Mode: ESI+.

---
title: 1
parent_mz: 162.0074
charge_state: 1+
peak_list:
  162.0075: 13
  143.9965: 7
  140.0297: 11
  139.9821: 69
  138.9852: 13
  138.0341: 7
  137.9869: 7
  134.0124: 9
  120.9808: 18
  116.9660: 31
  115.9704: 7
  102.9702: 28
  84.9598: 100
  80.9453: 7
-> Reads as inorganic or metal-containing ion. Estimated probability 0.80. RT 1.8 min.

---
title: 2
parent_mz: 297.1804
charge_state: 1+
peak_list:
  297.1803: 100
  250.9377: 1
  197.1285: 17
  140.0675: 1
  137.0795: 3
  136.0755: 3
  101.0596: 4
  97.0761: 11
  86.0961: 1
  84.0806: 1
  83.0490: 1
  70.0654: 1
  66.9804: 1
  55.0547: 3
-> Fragments: 197.1285 C10H17N2O2+, 97.0761 C5H9N2+. Tentative composition C15H25N2O4+. Estimated probability 0.81. RT 1.8 min.

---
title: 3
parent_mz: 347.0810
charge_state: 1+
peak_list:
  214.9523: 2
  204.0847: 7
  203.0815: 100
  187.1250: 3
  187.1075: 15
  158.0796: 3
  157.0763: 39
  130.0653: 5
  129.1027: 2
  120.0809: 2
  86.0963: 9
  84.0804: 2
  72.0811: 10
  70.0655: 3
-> Tentative formulas, best first: C15H15N4O4S+ (score 0.34, explains 82%). By mass alone: 157.0763 C10H9N2+, 86.0963 C5H12N+, 72.0811 C4H10N+. RT 2.0 min.

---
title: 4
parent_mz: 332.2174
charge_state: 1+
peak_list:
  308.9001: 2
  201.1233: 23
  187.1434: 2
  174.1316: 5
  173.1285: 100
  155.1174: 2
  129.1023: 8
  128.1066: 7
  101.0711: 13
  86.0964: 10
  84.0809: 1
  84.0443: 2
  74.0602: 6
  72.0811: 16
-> C15H30N3O5+; most likely C15H29N3O5 as [M+H]+. No structure assigned. Class: Carboxylic acids and derivatives. Estimated probability 1.00. RT 2.0 min.
Possible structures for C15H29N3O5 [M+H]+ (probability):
Thr-Val-Leu, CC(C)CC(NC(=O)C(NC(=O)C(N)C(C)O)C(C)C)C(=O)O (21%)
Thr-Val-Ile, CCC(C)C(NC(=O)C(NC(=O)C(N)C(C)O)C(C)C)C(=O)O (9%)
something else (70%)

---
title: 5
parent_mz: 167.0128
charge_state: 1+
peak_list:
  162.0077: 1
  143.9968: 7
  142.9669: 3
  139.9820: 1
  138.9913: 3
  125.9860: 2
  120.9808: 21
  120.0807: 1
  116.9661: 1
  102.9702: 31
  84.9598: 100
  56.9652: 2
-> Reads as inorganic or metal-containing ion. Estimated probability 0.80. RT 2.2 min.

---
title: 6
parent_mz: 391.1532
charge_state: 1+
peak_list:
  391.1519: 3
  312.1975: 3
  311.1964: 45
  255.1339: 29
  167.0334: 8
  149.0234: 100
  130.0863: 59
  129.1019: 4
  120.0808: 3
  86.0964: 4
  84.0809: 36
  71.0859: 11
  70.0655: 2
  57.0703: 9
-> Tentative formulas, best first: C16H27N2O7S+ (score 0.54, explains 95%). The first would be C16H26N2O7S as [M+H]+. Under C16H27N2O7S+: peaks explained: 311.1964 C16H27N2O4+, 149.0234 C8H5O3+, 130.0863 C6H12NO2+, 84.0809 C5H10N+. Mass differences fit SO3 to 311.1964. RT 2.0 min.

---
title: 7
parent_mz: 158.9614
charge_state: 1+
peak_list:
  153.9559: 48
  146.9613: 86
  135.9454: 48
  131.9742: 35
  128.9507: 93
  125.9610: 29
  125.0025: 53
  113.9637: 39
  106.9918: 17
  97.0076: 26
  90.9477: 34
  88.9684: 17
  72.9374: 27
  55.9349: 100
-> Reads as inorganic or metal-containing ion. Estimated probability 0.80. RT 2.1 min.

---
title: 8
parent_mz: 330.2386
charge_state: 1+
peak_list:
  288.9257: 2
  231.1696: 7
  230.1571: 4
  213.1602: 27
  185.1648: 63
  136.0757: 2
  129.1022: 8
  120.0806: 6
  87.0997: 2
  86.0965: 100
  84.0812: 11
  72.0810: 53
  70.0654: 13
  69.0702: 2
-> Peaks explained: 213.1602 C11H21N2O2+, 185.1648 C10H21N2O+, 86.0965 C5H12N+, 72.0810 C4H10N+. C16H32N3O4+; most likely C16H31N3O4 as [M+H]+. No structure assigned. Class: Polypeptides. Estimated probability 1.00. RT 2.2 min.
Possible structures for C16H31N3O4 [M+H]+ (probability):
Leu-Val-Val, CC(C)CC(N)C(=O)NC(C(=O)NC(C(=O)O)C(C)C)C(C)C (11%)
Ile-Val-Val, CCC(C)C(N)C(=O)NC(C(=O)NC(C(=O)O)C(C)C)C(C)C (5%)
Val-Ile-Val, CCC(C)C(NC(=O)C(N)C(C)C)C(=O)NC(C(=O)O)C(C)C (5%)
Val-Leu-Val, CC(C)CC(NC(=O)C(N)C(C)C)C(=O)NC(C(=O)O)C(C)C (3%)
something else (76%)

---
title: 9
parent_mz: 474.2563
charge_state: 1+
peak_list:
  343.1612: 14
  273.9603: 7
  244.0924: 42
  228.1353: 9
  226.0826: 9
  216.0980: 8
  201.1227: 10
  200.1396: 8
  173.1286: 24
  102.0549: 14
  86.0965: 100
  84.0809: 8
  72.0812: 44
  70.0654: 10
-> Tentative composition C20H36N5O8+. This spectrum alone may not be enough to confirm it. Estimated probability 0.54. RT 2.2 min.

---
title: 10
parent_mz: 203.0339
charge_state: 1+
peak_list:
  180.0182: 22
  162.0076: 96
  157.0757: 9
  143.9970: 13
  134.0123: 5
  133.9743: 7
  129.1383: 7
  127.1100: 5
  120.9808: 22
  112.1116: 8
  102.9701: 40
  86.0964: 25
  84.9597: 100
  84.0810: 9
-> Reads as calcium adduct ion (CaC5H11N2O4+). Estimated probability 0.66. RT 1.9 min.

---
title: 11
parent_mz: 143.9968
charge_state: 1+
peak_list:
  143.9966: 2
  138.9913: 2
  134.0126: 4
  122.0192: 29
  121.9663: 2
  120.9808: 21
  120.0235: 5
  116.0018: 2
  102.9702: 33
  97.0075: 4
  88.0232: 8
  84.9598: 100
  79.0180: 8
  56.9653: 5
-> Reads as inorganic or metal-containing ion. This scan alone may not settle the call. Estimated probability 0.78. RT 2.2 min.

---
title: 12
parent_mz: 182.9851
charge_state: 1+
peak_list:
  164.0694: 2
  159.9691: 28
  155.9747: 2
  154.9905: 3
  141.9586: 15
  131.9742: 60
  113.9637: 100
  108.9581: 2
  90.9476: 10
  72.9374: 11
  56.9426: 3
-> Reads as inorganic or metal-containing ion. Estimated probability 0.80. RT 2.1 min.

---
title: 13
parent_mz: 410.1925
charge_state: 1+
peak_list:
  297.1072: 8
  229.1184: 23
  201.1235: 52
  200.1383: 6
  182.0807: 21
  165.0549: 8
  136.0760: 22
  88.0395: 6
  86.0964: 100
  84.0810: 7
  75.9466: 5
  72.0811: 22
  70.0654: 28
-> Peaks explained: 229.1184 C10H17N2O4+, 201.1235 C9H17N2O3+, 86.0964 C5H12N+, 70.0654 C4H8N+. [M+H]+ of C19H27N3O7; a weak lead is Ile-Asp-Tyr, CCC(C)C(N)C(=O)NC(CC(=O)O)C(=O)NC(Cc1ccc(O)cc1)C(=O)O or something close to it. Class: Polypeptides. Estimated probability 0.52. RT 2.1 min.
Possible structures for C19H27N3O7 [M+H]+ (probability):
Leu-Asp-Tyr, CC(C)CC(N)C(=O)NC(CC(=O)O)C(=O)NC(Cc1ccc(O)cc1)C(=O)O (24%)
Ile-Asp-Tyr, CCC(C)C(N)C(=O)NC(CC(=O)O)C(=O)NC(Cc1ccc(O)cc1)C(=O)O (13%)
something else (63%)

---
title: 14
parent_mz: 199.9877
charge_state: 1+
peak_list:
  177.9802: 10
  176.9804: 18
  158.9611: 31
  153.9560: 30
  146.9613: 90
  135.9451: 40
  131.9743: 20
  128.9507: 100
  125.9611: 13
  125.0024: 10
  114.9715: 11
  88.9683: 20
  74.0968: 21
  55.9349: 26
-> Reads as inorganic or metal-containing ion. Estimated probability 0.80. RT 2.2 min.

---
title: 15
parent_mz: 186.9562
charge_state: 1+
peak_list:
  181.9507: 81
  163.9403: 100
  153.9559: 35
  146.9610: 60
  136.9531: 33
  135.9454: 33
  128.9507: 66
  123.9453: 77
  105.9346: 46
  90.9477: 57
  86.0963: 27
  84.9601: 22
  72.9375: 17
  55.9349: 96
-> Reads as inorganic or metal-containing ion. Estimated probability 0.80. RT 1.8 min.

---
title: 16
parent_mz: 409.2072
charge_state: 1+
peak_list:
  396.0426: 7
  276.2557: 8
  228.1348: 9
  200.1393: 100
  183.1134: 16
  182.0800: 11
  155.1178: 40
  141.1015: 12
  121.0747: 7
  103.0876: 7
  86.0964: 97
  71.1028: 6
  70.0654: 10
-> Fragments: 200.1393 C9H18N3O2+, 86.0964 C5H12N+. [M+H]+ of C19H28N4O6; a weak lead is Asn-Leu-Tyr, CC(C)CC(NC(=O)C(N)CC(N)=O)C(=O)NC(Cc1ccc(O)cc1)C(=O)O or something close to it. Class: Polypeptides. Estimated probability 0.53. RT 1.9 min.
Possible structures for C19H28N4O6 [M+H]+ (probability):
Asn-Leu-Tyr, CC(C)CC(NC(=O)C(N)CC(N)=O)C(=O)NC(Cc1ccc(O)cc1)C(=O)O (9%)
Asn-Ile-Tyr, CCC(C)C(NC(=O)C(N)CC(N)=O)C(=O)NC(Cc1ccc(O)cc1)C(=O)O (7%)
something else (84%)

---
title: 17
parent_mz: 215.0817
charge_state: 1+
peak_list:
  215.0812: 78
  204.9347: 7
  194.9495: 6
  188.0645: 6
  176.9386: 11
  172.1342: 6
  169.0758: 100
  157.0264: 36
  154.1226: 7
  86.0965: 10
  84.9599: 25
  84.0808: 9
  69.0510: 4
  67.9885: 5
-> Tentative composition C12H11N2O2+. Estimated probability 0.60. RT 1.8 min.
Possible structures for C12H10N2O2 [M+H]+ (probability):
4,9-dihydro-3H-pyrido[3,4-b]indole-3-carboxylic acid, O=C(O)C1Cc2c([nH]c3ccccc23)C=N1 (35%)
something else (65%)

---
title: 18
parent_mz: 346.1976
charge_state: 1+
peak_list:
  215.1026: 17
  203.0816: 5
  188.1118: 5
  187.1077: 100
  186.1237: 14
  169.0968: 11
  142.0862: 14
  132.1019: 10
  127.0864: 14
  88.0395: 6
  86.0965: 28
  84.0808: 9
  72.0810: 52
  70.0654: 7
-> [M+H]+ of C15H27N3O6; a weak lead is Asp-Val-Leu, CC(C)CC(NC(=O)C(NC(=O)C(N)CC(=O)O)C(C)C)C(=O)O or something close to it. Class: Polypeptides. Estimated probability 0.51. RT 2.1 min.
Possible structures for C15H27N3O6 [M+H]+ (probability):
Asp-Val-Leu, CC(C)CC(NC(=O)C(NC(=O)C(N)CC(=O)O)C(C)C)C(=O)O (29%)
Asp-Val-Ile, CCC(C)C(NC(=O)C(NC(=O)C(N)CC(=O)O)C(C)C)C(=O)O (12%)
something else (59%)

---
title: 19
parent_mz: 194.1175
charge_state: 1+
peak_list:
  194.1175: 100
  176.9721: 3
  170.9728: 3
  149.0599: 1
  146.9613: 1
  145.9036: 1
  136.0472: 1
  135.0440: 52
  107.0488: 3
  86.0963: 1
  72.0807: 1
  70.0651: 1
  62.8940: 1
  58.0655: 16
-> Fragment formulas: 135.0440 C8H7O2+, 107.0488 C7H7O+, 58.0655 C3H8N+. [M]+ of C11H16NO2; best candidate, uncertain: (4-carboxyphenyl)methyl-trimethylazanium, C[N+](C)(C)Cc1ccc(C(=O)O)cc1. Estimated probability 0.57. RT 2.1 min.
Possible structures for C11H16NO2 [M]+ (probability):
(4-carboxyphenyl)methyl-trimethylazanium, C[N+](C)(C)Cc1ccc(C(=O)O)cc1 (57%)
(3-carboxyphenyl)methyl-trimethylazanium, C[N+](C)(C)Cc1cccc(C(=O)O)c1 (6%)
something else (37%)

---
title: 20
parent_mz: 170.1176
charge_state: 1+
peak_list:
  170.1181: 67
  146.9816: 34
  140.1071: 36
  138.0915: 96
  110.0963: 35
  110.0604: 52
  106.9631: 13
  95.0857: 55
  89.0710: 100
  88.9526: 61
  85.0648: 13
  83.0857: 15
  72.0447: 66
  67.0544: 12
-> Assigned ions: 138.0915 C8H12NO+, 95.0857 C7H11+, 72.0447 C3H6NO+. Tentative composition C9H16NO2+. Estimated probability 0.77. RT 2.1 min.

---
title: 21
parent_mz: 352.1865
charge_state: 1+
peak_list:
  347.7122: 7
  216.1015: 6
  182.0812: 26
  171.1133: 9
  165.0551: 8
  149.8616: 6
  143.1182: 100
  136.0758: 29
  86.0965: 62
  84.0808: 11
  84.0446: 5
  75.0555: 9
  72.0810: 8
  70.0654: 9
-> Peaks explained: 182.0812 C9H12NO3+, 171.1133 C8H15N2O2+, 143.1182 C7H15N2O+, 136.0758 C8H10NO+, 86.0965 C5H12N+, 84.0808 C5H10N+. [M+H]+ of C17H25N3O5; a weak lead is Gly-Ile-Tyr, CCC(C)C(NC(=O)CN)C(=O)NC(Cc1ccc(O)cc1)C(=O)O or something close to it. Estimated probability 0.52. RT 1.9 min.
Possible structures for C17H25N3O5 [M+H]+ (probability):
Gly-Leu-Tyr, CC(C)CC(NC(=O)CN)C(=O)NC(Cc1ccc(O)cc1)C(=O)O (20%)
Gly-Ile-Tyr, CCC(C)C(NC(=O)CN)C(=O)NC(Cc1ccc(O)cc1)C(=O)O (12%)
something else (68%)

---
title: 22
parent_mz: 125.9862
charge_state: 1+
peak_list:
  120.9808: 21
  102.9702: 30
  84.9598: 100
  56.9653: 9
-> Reads as calcium adduct ion (CaC3H4NO2+). Estimated probability 0.65. RT 2.1 min.

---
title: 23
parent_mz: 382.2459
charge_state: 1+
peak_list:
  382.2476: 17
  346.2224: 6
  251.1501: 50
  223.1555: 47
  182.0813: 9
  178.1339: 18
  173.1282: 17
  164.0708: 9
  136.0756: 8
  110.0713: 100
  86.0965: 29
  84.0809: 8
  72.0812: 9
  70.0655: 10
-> Fragment formulas: 251.1501 C12H19N4O2+, 223.1555 C11H19N4O+, 110.0713 C5H8N3+. [M+H]+ of C18H31N5O4; a weak lead is CCC(C)C(NC(=O)C(NC(=O)C(N)Cc1cnc[nH]1)C(C)CC)C(=O)O or something close to it. Class: Polypeptides. Estimated probability 0.52. RT 2.2 min.
Possible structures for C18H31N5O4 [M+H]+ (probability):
CC(C)CC(NC(=O)C(CC(C)C)NC(=O)C(N)Cc1cnc[nH]1)C(=O)O (16%)
CCC(C)C(NC(=O)C(CC(C)C)NC(=O)C(N)Cc1cnc[nH]1)C(=O)O (8%)
CCC(C)C(NC(=O)C(NC(=O)C(N)Cc1cnc[nH]1)C(C)CC)C(=O)O (8%)
CCC(C)C(NC(=O)C(N)Cc1cnc[nH]1)C(=O)NC(CC(C)C)C(=O)O (6%)
something else (62%)

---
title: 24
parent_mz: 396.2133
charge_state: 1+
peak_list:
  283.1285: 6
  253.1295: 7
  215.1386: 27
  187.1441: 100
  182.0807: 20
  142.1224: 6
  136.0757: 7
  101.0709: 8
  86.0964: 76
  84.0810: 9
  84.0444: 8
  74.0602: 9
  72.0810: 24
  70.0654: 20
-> Fragments: 215.1386 C10H19N2O3+, 187.1441 C9H19N2O2+, 86.0964 C5H12N+, 72.0810 C4H10N+. C19H30N3O6+; most likely C19H29N3O6 as [M+H]+. No structure assigned. Class: Polypeptides. Estimated probability 0.99. RT 2.1 min.
Possible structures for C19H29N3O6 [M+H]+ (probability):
Thr-Leu-Tyr, CC(C)CC(NC(=O)C(N)C(C)O)C(=O)NC(Cc1ccc(O)cc1)C(=O)O (27%)
Thr-Ile-Tyr, CCC(C)C(NC(=O)C(N)C(C)O)C(=O)NC(Cc1ccc(O)cc1)C(=O)O (11%)
something else (62%)

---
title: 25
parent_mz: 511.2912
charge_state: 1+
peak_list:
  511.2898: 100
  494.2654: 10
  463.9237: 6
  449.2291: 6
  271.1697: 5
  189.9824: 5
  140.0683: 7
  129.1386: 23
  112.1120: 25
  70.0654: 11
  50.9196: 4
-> Mass differences fit NH3 to 494.2654. By mass alone: 129.1386 C7H17N2+, 112.1120 C7H14N+, 70.0654 C4H8N+. Possible markers: 70.0654 (proline immonium). RT 2.1 min.

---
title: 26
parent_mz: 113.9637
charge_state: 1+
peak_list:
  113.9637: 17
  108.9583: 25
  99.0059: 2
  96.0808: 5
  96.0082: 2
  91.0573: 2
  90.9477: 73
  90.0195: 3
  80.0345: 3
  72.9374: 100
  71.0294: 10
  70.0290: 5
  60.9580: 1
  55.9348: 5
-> Reads as iron adduct ion (FeC2H4NO+). Estimated probability 0.97. RT 2.1 min.

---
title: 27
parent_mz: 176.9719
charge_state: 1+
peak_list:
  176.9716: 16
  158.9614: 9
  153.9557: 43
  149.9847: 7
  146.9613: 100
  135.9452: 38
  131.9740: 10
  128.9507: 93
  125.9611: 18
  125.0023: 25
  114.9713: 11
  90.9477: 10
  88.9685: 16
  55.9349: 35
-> Reads as inorganic or metal-containing ion. Estimated probability 0.80. RT 2.1 min.

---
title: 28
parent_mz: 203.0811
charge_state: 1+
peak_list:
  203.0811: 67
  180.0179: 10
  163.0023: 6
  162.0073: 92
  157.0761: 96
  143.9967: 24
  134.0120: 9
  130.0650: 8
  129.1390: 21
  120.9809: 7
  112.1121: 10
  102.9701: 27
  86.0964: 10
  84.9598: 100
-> Reads as calcium adduct ion (CaC5H15N4O2+). Estimated probability 0.64. RT 2.0 min.

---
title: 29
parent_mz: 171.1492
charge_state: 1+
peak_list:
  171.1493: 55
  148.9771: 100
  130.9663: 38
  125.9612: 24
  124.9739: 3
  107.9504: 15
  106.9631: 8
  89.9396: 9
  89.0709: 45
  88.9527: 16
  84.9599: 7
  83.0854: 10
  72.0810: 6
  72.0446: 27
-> Main product ions: 89.0709 C3H9N2O+, 83.0854 C6H11+, 72.0810 C4H10N+, 72.0446 C3H6NO+. Tentative composition C9H19N2O+. Some main peaks are unassigned, so the spectrum may be mixed. RT 2.2 min.

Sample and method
Organism or sample type: Rattus norvegicus
Acquired on: maXis
Preparation in this study: Fecal pellets (50 mg) extracted in 50% MeOH with bead homogenization, lyophilized and resuspended. Kinetex C18 UHPLC with a water/acetonitrile formic acid gradient, positive ESI, data-dependent MS/MS.
Sample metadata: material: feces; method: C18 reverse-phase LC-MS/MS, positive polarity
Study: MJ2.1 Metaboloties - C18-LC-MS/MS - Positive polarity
Tags: MJ2.1 metabolites
